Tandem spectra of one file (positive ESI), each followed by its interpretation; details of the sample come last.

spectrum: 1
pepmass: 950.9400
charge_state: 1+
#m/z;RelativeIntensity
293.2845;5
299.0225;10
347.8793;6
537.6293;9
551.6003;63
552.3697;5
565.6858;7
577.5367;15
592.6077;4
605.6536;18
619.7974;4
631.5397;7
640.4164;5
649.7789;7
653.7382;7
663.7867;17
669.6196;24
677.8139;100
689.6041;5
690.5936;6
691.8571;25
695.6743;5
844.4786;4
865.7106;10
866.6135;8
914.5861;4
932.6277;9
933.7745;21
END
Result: Best ion formula, uncertain: C61H122NO5+. What was isolated is the M+2 isotope of that ion. RT 4544 s.

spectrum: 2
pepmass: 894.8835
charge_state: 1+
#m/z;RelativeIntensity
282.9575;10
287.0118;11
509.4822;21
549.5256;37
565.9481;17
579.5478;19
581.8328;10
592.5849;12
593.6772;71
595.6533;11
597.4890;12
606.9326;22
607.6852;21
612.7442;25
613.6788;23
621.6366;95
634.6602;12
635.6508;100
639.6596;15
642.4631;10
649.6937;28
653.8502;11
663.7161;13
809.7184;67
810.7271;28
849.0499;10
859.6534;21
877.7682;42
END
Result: Best ion formula, uncertain: C57H116NO5+. A better scan would help confirm this. RT 4551 s.

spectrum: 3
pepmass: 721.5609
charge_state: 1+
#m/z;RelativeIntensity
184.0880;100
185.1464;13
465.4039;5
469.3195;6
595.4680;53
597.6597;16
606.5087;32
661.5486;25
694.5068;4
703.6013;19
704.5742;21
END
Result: Tentative formulas, best first: C42H78N2O5P+, score 0.12. RT 4593 s.

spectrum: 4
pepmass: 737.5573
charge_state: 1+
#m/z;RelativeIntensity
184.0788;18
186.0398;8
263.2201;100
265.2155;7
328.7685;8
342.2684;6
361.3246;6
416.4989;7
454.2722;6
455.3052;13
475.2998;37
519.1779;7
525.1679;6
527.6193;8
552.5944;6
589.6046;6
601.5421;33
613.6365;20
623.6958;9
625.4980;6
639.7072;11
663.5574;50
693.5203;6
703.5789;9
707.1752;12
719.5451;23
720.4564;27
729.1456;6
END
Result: Best ion formula, uncertain: C42H78N2O6P+. RT 4672 s.

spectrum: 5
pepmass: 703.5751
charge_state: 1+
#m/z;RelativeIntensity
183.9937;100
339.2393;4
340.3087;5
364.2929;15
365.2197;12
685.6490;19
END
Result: Tentative formulas, best first: C39H80N2O6P+, score 0.10. RT 4773 s.

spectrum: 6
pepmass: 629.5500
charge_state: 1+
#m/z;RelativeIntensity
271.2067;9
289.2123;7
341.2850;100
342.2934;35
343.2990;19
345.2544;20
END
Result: Best ion formula, uncertain: C41H73O4+. RT 4779 s.
Fragment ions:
- 343.2990 C24H39O+
- 342.2934 C24H38O+•
- 341.2850 C24H37O+
- 271.2067 C19H27O+

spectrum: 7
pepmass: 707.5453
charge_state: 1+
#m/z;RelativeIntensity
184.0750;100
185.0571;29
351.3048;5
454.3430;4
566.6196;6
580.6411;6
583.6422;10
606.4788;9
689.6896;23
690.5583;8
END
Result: A weak lead: SM 36:4;O2, C41H77N2O6P, [M+H-H2O]+. RT 4802 s.
Fragment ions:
- 454.3430 C26H49NO3P+
- 351.3048 C26H39+
- 185.0571 C5H14O5P+
- 184.0750 C12H10NO+

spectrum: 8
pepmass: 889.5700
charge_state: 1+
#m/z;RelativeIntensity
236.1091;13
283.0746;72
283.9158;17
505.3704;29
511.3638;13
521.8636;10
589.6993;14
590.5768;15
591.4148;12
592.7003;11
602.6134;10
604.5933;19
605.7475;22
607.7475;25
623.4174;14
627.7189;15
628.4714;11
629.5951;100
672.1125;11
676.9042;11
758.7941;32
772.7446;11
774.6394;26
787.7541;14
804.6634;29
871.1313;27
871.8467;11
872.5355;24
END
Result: Best ion formula, uncertain: C47H84O13P+. What was isolated is the M+2 isotope of that ion. RT 4830 s.

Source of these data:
Species: Homo sapiens
MS platform: LTQ Orbitrap Velos
Preparation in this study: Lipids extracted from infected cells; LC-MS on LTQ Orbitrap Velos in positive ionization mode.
Strain: 2B4
Method: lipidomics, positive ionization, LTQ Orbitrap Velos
Time: 60 h post-infection
Treatment: icSARS-CoV delta ORF6 mutant infection
Dose: MOI 5
Material: cells
Dataset: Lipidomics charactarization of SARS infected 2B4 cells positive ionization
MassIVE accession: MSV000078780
